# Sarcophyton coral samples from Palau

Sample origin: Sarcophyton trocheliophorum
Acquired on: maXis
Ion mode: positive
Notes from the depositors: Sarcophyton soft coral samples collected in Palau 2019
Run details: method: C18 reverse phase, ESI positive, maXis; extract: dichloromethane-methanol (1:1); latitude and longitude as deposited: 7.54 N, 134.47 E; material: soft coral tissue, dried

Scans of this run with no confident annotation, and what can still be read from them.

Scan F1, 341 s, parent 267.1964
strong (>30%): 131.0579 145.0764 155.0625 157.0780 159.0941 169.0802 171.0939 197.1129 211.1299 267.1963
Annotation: Unassigned.

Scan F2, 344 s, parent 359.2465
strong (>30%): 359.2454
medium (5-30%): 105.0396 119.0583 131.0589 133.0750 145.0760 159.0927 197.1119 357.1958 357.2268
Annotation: By mass alone: 145.0760 C9H9N2+.

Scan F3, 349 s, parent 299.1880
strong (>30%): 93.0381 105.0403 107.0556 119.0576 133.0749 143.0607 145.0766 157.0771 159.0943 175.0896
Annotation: By mass alone: 145.0766 C9H9N2+, 143.0607 C9H7N2+.
